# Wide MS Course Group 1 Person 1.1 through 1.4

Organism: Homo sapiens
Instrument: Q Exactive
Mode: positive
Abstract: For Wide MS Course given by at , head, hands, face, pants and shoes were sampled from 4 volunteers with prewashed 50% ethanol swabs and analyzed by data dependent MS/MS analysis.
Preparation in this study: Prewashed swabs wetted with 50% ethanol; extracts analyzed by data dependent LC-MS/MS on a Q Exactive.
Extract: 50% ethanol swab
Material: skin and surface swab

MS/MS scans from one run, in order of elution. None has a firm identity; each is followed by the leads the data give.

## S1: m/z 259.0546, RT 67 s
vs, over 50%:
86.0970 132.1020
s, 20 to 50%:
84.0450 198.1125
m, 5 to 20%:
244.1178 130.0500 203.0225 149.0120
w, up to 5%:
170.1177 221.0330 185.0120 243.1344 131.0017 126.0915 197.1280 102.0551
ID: Fragments with one fitting formula: 130.0500 C5H8NO3+.

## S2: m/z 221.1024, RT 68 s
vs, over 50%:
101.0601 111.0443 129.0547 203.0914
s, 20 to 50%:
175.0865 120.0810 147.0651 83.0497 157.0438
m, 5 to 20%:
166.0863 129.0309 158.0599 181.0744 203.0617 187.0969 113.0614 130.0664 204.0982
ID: Candidate ion formulas, none certain: C9H17O6+ (51% of fragment height). The first would be C9H16O6 as [M+H]+. Assuming C9H17O6+: fragments: 203.0914 C9H15O5+, 147.0651 C6H11O4+, 129.0547 C6H9O3+, 111.0443 C6H7O2+, 101.0601 C5H9O2+, 83.0497 C5H7O+. Losses from the precursor: H2O to 203.0914.

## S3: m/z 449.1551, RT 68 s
vs, over 50%:
147.0763 [C5H11N2O3+] 188.0705 [C11H10NO2+] 303.0862 [C16H15O6+] 130.0499 [C5H8NO3+]
s, 20 to 50%:
151.0409 205.1005 [C16H13+] 84.0450 [C4H6NO+]
m, 5 to 20%:
146.0600 [C9H8NO+] 231.1699 304.0889 189.0763 183.1153 123.0457 229.1214 [C15H17O2+] 147.0453 165.0554 [C9H9O3+]
w, up to 5%:
303.0545 148.0815
ID: Ion C21H25N2O9+, likely [M+H]+ of C21H24N2O9; structure open.
Ranked candidates for C21H24N2O9 [M+H]+: NC(=O)CCC(NCc1c(O)cc(O)c2c1OC(c1ccc(O)c(O)c1)C(O)C2)C(=O)O (in silico), p=0.15; something else, p=0.85

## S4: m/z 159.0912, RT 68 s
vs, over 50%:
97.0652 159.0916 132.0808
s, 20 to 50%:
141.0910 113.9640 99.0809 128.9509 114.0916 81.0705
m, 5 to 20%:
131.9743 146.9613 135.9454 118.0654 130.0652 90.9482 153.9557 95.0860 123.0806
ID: Tentative composition C10H11N2+. A better scan would help confirm this. Much of the strong signal is not assigned to this ion.

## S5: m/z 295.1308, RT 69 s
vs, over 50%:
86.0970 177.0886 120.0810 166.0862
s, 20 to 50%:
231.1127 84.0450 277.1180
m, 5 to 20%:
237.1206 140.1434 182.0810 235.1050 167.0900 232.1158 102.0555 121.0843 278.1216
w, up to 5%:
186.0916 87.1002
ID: Fragments with one fitting formula: 140.1434 C9H18N+, 120.0810 C8H10N+, 102.0555 C4H8NO2+, 86.0970 C5H12N+, 84.0450 C4H6NO+. Possible markers: 120.0810 (phenylalanine immonium), 86.0970 (leucine or isoleucine immonium), 84.0450 (glutamate or glutamine fragment).

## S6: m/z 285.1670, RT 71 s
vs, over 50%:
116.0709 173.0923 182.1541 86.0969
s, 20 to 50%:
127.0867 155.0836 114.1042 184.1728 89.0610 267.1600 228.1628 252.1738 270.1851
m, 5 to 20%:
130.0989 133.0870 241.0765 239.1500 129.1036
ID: Fragments with one fitting formula: 127.0867 C6H11N2O+, 86.0969 C5H12N+. Possible markers: 86.0969 (leucine or isoleucine immonium).

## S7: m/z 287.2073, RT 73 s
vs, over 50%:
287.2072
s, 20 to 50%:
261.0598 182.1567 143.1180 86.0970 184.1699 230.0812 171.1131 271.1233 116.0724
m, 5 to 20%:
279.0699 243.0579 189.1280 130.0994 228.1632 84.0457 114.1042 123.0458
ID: Fragments with one fitting formula: 171.1131 C8H15N2O2+, 143.1180 C7H15N2O+, 86.0970 C5H12N+. Possible markers: 86.0970 (leucine or isoleucine immonium).

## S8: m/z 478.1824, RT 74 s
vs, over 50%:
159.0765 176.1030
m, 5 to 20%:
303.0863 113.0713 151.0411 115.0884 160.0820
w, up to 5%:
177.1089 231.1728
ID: Fragments with one fitting formula: 159.0765 C6H11N2O3+, 113.0713 C5H9N2O+.

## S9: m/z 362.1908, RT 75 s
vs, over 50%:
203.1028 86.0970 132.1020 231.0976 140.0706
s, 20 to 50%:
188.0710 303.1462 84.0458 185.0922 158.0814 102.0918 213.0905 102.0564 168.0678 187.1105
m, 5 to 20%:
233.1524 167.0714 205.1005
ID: Fragments with one fitting formula: 158.0814 C7H12NO3+, 140.0706 C7H10NO2+, 132.1020 C6H14NO2+, 102.0918 C5H12NO+, 86.0970 C5H12N+. Possible markers: 86.0970 (leucine or isoleucine immonium).

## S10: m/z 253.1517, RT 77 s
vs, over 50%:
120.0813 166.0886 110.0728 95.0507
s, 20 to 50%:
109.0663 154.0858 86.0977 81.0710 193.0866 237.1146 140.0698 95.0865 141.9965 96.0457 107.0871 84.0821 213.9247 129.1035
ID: No annotation.

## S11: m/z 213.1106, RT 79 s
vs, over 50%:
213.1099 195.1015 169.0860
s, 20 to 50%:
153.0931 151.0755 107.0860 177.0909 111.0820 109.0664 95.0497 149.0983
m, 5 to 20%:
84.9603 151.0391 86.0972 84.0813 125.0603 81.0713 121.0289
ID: Fragments with one fitting formula: 84.0813 C5H10N+. Possible markers: 84.0813 (lysine or pipecolate immonium).

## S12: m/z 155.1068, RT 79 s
vs, over 50%:
110.0716 97.0652 [C6H9O+] 155.1066 [precursor] 95.0496 [C6H7O+]
s, 20 to 50%:
113.9639 95.0860 [C7H11+] 99.0445 [C5H7O2+] 109.0651 [C7H9O+] 111.0808 [C7H11O+] 81.0705 [C6H9+] 93.0703 [C7H9+] 111.0444 [C6H7O2+]
m, 5 to 20%:
109.1015 [C8H13+] 137.0598 131.9760 139.0755 [C8H11O2+] 137.0979 127.0755 [C7H11O2+]
ID: Ion C9H15O2+, likely [M+H]+ of C9H14O2; structure open.

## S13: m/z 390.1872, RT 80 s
vs, over 50%:
149.0233 [C8H5O3+]
s, 20 to 50%:
132.1019 [C6H14NO2+]
m, 5 to 20%:
86.0970 [C5H12N+] 84.0449 [C4H6NO+] 167.0338 [C8H7O4+] 102.0553 [C4H8NO2+] 241.0815 [C10H13N2O5+] 201.1233 [C9H17N2O3+] 195.0765 [C9H11N2O3+] 303.0865
w, up to 5%:
213.0868 [C9H13N2O4+] 231.0979 [C9H15N2O5+] 229.1182 [C10H17N2O4+] 243.1342 [C11H19N2O4+] 150.0268 167.0817 259.0927 162.0783
ID: [M+H]+ of C16H27N3O8; a weak lead is Glu-Glu-Ile, CCC(C)C(NC(=O)C(CCC(=O)O)NC(=O)C(N)CCC(=O)O)C(=O)O or something close to it. Class: Polypeptides.
Ranked candidates for C16H27N3O8 [M+H]+: Glu-Glu-Leu, CC(C)CC(NC(=O)C(CCC(=O)O)NC(=O)C(N)CCC(=O)O)C(=O)O, p=0.30; Glu-Glu-Ile, CCC(C)C(NC(=O)C(CCC(=O)O)NC(=O)C(N)CCC(=O)O)C(=O)O, p=0.13; something else, p=0.57

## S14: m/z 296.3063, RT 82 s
vs, over 50%:
296.3058 [precursor] 140.1434 [C9H18N+]
s, 20 to 50%:
86.0970 [C5H12N+] 177.0887
m, 5 to 20%:
87.1004 136.0773 141.1485 183.1880 84.0822 84.0457 129.1041 120.0824 237.1244
w, up to 5%:
90.0557 182.0821 137.0805 183.0865 110.0728
ID: Ion formula C18H38N3+; adduct and structure open. A better scan would help confirm this.

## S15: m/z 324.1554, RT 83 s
vs, over 50%:
120.0810 [C8H10N+] 166.0862 [C9H12NO2+] 131.0833
s, 20 to 50%:
159.0765 [C6H11N2O3+] 253.1178 [C12H17N2O4+]
m, 5 to 20%:
113.0712 [C5H9N2O+] 121.0843 207.1133 [C11H15N2O2+] 167.0921 83.0618 84.0821 235.1111 86.0979 129.1040 307.1566 177.0895 143.0718 162.0927
ID: [M+H]+ of C15H21N3O5; probably Ala-Ser-Phe, CC(N)C(=O)NC(CO)C(=O)NC(Cc1ccccc1)C(=O)O or a near isomer. Class: Polypeptides.
Ranked candidates for C15H21N3O5 [M+H]+: Ala-Ser-Phe, CC(N)C(=O)NC(CO)C(=O)NC(Cc1ccccc1)C(=O)O, p=0.75; something else, p=0.25

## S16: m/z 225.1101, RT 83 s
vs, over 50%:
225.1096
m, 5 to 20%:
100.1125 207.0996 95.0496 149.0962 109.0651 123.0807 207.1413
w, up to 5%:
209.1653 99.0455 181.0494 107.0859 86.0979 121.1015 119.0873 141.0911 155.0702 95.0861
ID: Losses from the precursor: H2O to 207.0996. Fragments with one fitting formula: 141.0911 C8H13O2+, 95.0861 C7H11+.

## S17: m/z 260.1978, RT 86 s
vs, over 50%:
84.0814 [C5H10N+] 86.0970 [C5H12N+] 132.1020 [C6H14NO2+] 130.0500 [C5H8NO3+]
s, 20 to 50%:
129.1023 [C6H13N2O+] 84.0450 [C4H6NO+] 260.1969 [precursor] 95.0497 [C6H7O+] 245.0920
m, 5 to 20%:
197.1286 [C10H17N2O2+] 153.0931 147.1148 243.1740 102.0555 [C4H8NO2+] 144.0827 159.0941 198.1154 98.9769
ID: Tentative composition C12H26N3O3+. Class: Carboxylic acids and derivatives.

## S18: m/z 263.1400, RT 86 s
vs, over 50%:
263.1389 [precursor] 120.0810 [C8H10N+]
s, 20 to 50%:
86.0970 [C5H12N+]
m, 5 to 20%:
166.0864 [C9H12NO2+] 104.0533 150.0604
w, up to 5%:
129.1039 84.0459 219.1510 84.0819 107.0869 110.0729
ID: Ion C14H19N2O3+, likely [M+H]+ of C14H18N2O3; structure open. A better scan would help confirm this.

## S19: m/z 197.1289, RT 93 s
vs, over 50%:
197.1285 [precursor]
m, 5 to 20%:
169.1335 [C9H17N2O+] 181.0858 98.0605 [C5H8NO+] 95.0496 [C6H7O+] 124.1122 [C8H14N+]
w, up to 5%:
141.1385 [C8H17N2+] 140.0467 100.0761 [C5H10NO+] 93.0703 [C7H9+] 121.0650 [C8H9O+] 109.0651 [C7H9O+] 99.0444 [C5H7O2+] 153.0909 [C9H13O2+] 139.0755 [C8H11O2+] 135.0804 [C9H11O+] 180.1044 170.1370
ID: Tentative composition C10H17N2O2+.

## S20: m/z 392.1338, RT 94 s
vs, over 50%:
303.0861 [C16H15O6+] 151.0389 [C8H7O3+] 149.0233 [C8H5O3+]
m, 5 to 20%:
304.0896 123.0442 [C7H7O2+] 139.0390 [C7H7O3+] 120.0810 150.0266 181.0495 [C9H9O4+] 147.0441 [C9H7O2+] 86.0969 193.0497 [C10H9O4+] 165.0548 [C9H9O3+] 152.0446 167.0342 [C8H7O4+] 166.0560 285.0758 [C16H13O5+]
w, up to 5%:
219.1526
ID: Ion C19H22NO8+, likely [M+NH4]+ of C19H18O8; structure open.

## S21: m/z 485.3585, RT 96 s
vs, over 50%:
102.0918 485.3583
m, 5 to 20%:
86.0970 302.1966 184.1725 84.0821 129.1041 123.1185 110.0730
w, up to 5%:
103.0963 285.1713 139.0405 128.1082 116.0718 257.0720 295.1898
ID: Candidate ion formulas, none certain: C26H49N2O6+ (50% of fragment height). Fragments with one fitting formula: 102.0918 C5H12NO+, 86.0970 C5H12N+. Possible markers: 86.0970 (leucine or isoleucine immonium).

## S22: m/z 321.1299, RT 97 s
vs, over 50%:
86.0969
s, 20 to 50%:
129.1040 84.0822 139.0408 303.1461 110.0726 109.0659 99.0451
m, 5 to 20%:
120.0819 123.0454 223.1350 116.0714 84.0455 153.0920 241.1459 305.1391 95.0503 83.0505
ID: Fragments with one fitting formula: 116.0714 C5H10NO2+, 86.0969 C5H12N+. Possible markers: 86.0969 (leucine or isoleucine immonium).

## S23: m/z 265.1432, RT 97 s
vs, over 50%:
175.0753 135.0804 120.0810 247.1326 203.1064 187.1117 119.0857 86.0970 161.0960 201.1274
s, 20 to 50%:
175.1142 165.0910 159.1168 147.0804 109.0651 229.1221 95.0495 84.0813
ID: Losses from the precursor: H2O to 247.1326, 2 H2O to 229.1221, CH2O2 + H2O to 201.1274, C6H10O4 to 119.0857. Fragments with one fitting formula: 159.1168 C12H15+, 120.0810 C8H10N+, 119.0857 C9H11+, 109.0651 C7H9O+, 95.0495 C6H7O+, 86.0970 C5H12N+, 84.0813 C5H10N+. Possible markers: 120.0810 (phenylalanine immonium), 86.0970 (leucine or isoleucine immonium), 84.0813 (lysine or pipecolate immonium).

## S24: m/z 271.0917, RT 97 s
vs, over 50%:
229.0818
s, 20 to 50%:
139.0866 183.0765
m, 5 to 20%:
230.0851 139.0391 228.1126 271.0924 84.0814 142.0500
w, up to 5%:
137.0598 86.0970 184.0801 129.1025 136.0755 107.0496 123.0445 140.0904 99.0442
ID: Candidate ion formulas, none certain: C11H15N2O6+ (82% of fragment height). The first would be C11H14N2O6 as [M+H]+. Assuming C11H15N2O6+: assigned ions: 229.0818 C9H13N2O5+, 183.0765 C8H11N2O3+, 142.0500 C6H8NO3+, 139.0866 C7H11N2O+, 139.0391 C7H7O3+, 137.0598 C8H9O2+, 136.0755 C8H10NO+, 107.0496 C7H7O+, 86.0970 C5H12N+, 84.0814 C5H10N+. Losses from the precursor: C2H2O to 229.0818.

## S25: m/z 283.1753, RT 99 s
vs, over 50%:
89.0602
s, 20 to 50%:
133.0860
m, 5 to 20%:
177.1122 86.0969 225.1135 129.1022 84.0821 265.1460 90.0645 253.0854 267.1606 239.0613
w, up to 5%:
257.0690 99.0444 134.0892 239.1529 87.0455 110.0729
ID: Fragments with one fitting formula: 133.0860 C6H13O3+, 129.1022 C6H13N2O+, 89.0602 C4H9O2+, 86.0969 C5H12N+. Possible markers: 133.0860 (polyethylene glycol unit), 89.0602 (polyethylene glycol unit).
